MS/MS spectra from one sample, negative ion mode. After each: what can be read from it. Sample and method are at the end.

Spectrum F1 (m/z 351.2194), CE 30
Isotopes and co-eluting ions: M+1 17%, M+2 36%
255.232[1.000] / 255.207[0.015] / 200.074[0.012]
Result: Tentative composition C17H35O5S-. (p = 0.51). Retention time: 2.4 min.
Candidates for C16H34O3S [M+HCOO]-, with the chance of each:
1-Hexadecanesulfonic acid, CCCCCCCCCCCCCCCCS(=O)(=O)O: 31%
not listed: 69%
Annotated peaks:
255.232 = C16H31O2-

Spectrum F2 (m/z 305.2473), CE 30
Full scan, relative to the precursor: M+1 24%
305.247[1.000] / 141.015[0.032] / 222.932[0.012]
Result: The ion is C20H33O2-. This scan alone may not settle the call. Retention time: 2.3 min.

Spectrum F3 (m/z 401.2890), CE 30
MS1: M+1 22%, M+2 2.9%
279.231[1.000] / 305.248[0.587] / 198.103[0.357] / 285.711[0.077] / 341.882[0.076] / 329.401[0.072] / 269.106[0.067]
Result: Tentative composition C22H41O6-. (p = 0.71). Retention time: 2.2 min.
Annotated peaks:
305.248 = C20H33O2-
279.231 = C18H31O2-
198.103 = C14H14O-•

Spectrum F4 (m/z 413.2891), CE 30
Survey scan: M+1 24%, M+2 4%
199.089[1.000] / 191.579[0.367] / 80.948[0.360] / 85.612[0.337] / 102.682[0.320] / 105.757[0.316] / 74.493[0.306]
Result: Tentative composition C23H41O6-. This scan alone may not settle the call. Some main peaks are unassigned, so the spectrum may be mixed. Retention time: 2.3 min.

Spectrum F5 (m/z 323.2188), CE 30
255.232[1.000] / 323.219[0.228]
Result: C17H32NaO4-; most likely C17H34O4 as [M+Na-2H]-. No structure assigned. Class: Fatty Acyls. Another ion of the same compound would help confirm this. (p = 0.72). Retention time: 2.4 min.
Annotated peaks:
323.219 = C17H32NaO4- precursor
255.232 = C16H31O2-

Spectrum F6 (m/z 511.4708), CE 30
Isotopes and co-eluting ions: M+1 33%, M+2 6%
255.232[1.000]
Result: The ion is C32H63O4-. This scan alone may not settle the call. (p = 0.95). Retention time: 2.3 min.
Annotated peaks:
255.232 = C16H31O2-

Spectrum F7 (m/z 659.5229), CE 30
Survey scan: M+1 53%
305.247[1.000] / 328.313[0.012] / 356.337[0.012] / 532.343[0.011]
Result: Tentative composition C41H71O6-. Retention time: 2.2 min.
Annotated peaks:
305.247 = C20H33O2-

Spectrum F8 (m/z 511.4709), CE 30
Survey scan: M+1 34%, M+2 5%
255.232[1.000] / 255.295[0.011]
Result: The ion is C32H63O4-. (p = 0.97). Retention time: 2.3 min.
Annotated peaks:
255.232 = C16H31O2-

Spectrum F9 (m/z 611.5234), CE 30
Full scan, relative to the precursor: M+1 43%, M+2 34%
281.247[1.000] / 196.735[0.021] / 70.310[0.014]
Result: Tentative composition C37H71O6-. Retention time: 2.5 min.
Annotated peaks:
281.247 = C18H33O2-

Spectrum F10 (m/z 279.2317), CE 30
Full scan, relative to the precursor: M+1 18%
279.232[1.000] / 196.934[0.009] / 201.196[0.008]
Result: Tentative composition C18H31O2-. This scan alone may not settle the call. Retention time: 2.3 min.

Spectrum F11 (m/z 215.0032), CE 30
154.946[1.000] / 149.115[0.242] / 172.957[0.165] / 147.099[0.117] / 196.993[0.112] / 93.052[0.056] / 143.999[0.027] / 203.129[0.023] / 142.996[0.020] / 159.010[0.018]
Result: Tentative formulas, best first: C10H9Cl2O- (45% of fragment height); C8H8ClN2OS- (48% of fragment height). If right, neutral C10H10Cl2O, [M-H]-. Assuming C10H9Cl2O-: fragments: 196.993 C10H7Cl2-, 172.957 C7H3Cl2O-. The spectrum may be mixed. Retention time: 2.3 min.

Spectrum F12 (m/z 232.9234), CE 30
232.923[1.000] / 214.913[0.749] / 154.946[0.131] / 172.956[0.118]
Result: Reads as inorganic or metal-containing ion. (p = 0.80). Retention time: 2.5 min.

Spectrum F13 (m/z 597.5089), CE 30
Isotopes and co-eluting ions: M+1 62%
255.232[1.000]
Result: Tentative composition C36H69O6-. This scan alone may not settle the call. (p = 0.81). Retention time: 2.4 min.
Annotated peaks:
255.232 = C16H31O2-

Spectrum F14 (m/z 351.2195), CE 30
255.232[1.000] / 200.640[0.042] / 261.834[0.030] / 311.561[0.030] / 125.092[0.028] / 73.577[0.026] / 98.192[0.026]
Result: Tentative composition C17H35O5S-. (p = 0.54). Retention time: 2.5 min.
Candidates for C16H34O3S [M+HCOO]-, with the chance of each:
1-Hexadecanesulfonic acid, CCCCCCCCCCCCCCCCS(=O)(=O)O: 35%
not listed: 65%
Annotated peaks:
255.232 = C16H31O2-

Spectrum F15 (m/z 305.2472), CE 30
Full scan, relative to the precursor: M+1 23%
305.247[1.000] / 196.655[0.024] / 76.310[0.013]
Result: Tentative composition C20H33O2-. May be an in-source fragment. Retention time: 2.2 min.

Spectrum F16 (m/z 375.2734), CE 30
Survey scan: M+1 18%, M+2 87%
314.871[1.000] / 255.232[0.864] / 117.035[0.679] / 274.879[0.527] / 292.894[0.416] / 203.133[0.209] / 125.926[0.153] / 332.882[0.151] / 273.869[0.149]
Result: Tentative composition C20H39O6-. This scan alone may not settle the call. Some main peaks are unassigned, so the spectrum may be mixed. Retention time: 2.5 min.

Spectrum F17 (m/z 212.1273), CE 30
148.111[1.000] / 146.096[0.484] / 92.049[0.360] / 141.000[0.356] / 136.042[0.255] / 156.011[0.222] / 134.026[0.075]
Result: Tentative formulas, best first: C11H18NO3- (55% of fragment height). If right, neutral C11H19NO3, [M-H]-. Assuming C11H18NO3-: assigned ions: 148.111 C10H14N-, 146.096 C10H12N-, 92.049 C6H6N-. Losses from the precursor: CH2O2 + H2O to 148.111. The spectrum may be mixed. Retention time: 2.3 min.

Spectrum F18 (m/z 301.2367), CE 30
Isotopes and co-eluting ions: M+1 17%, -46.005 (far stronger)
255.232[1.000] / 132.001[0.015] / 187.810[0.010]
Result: The ion is C17H33O4-. Class: Fatty Acyls. (p = 1.00). Retention time: 2.3 min.
Annotated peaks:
255.232 = C16H31O2-

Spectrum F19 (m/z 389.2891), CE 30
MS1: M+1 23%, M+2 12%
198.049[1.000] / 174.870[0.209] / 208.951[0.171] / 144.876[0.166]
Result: Tentative composition C21H41O6-. This scan alone may not settle the call. Retention time: 2.5 min.

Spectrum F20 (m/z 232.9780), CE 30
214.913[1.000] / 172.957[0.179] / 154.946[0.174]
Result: Reads as inorganic or metal-containing ion. (p = 0.80) The spectrum may be mixed. Retention time: 2.5 min.

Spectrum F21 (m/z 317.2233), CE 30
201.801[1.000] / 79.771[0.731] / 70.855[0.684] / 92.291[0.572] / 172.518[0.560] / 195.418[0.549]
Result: Tentative composition C18H34ClO2-. Another ion of the same compound would help confirm this. Some main peaks are unassigned, so the spectrum may be mixed. Retention time: 2.5 min.

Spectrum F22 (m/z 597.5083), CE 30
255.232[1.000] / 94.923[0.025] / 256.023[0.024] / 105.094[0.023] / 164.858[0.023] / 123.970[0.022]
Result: Tentative composition C36H69O6-. (p = 0.84). Retention time: 2.4 min.
Annotated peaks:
255.232 = C16H31O2-

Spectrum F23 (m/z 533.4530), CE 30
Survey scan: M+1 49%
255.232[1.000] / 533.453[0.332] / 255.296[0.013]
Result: The ion is C32H62NaO4-. Another ion of the same compound would help confirm this. (p = 0.95). Retention time: 2.4 min.
Annotated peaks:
533.453 = C32H62NaO4- precursor
255.232 = C16H31O2-

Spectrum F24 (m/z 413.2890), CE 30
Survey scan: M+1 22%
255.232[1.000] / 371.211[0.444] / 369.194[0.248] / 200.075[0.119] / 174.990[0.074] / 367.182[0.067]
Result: Tentative composition C23H41O6-. This scan alone may not settle the call. (p = 0.78). Retention time: 2.3 min.
Annotated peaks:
255.232 = C16H31O2-

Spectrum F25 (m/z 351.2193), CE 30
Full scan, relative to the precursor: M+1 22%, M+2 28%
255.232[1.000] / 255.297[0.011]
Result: Tentative composition C20H31O5-. This scan alone may not settle the call. Retention time: 2.3 min.

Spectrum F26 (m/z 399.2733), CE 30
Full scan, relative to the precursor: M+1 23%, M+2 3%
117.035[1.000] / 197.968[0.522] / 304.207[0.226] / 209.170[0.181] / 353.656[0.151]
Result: The ion is C22H39O6-. This scan alone may not settle the call. Retention time: 2.2 min.

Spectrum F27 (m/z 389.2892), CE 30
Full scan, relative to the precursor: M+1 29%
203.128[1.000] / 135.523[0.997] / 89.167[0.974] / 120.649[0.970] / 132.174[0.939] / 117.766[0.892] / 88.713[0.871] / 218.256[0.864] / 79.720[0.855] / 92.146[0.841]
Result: Tentative composition C21H41O6-. This scan alone may not settle the call. Some main peaks are unassigned, so the spectrum may be mixed. Retention time: 2.5 min.

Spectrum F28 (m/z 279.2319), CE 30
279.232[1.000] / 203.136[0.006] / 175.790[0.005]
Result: Tentative composition C18H31O2-. This scan alone may not settle the call. Retention time: 2.4 min.

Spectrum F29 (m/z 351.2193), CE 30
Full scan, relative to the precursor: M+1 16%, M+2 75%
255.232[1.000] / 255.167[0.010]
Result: Tentative composition C20H31O5-. This scan alone may not settle the call. Retention time: 2.3 min.

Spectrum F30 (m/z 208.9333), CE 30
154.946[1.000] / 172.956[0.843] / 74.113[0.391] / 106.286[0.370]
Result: The ion is C7H4Cl3O-. This scan alone may not settle the call. (p = 0.96). Retention time: 2.3 min.
Annotated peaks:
172.956 = C7H3Cl2O-

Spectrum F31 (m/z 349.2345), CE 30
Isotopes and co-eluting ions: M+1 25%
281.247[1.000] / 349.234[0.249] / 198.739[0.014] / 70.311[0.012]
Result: C19H34NaO4-; most likely C19H36O4 as [M+Na-2H]-. No structure assigned. Another ion of the same compound would help confirm this. (p = 0.71). Retention time: 2.5 min.
Annotated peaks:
349.234 = C19H34NaO4- precursor
281.247 = C18H33O2-

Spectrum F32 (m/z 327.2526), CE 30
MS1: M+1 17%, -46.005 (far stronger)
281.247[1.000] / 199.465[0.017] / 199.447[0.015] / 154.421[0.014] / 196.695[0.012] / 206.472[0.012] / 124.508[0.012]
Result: The ion is C19H35O4-. This scan alone may not settle the call. (p = 0.98). Retention time: 2.5 min.
Annotated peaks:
281.247 = C18H33O2-

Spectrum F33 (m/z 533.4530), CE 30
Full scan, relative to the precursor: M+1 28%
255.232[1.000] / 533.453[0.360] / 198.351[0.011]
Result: The ion is C32H62NaO4-. Another ion of the same compound would help confirm this. (p = 0.95). Retention time: 2.4 min.
Annotated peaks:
533.453 = C32H62NaO4- precursor
255.232 = C16H31O2-

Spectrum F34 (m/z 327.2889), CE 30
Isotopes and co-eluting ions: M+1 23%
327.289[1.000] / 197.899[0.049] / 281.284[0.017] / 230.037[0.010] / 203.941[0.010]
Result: Tentative composition C20H39O3-. Retention time: 2.2 min.

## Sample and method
Organism or sample type: Homo sapiens
Mass spectrometer: Thermo Q Exactive Plus Orbitrap
Time: time point 8
Method: CSH, negative mode
Material: jejunum lumen supernatant
Run details: factor: Time point 8
Dataset: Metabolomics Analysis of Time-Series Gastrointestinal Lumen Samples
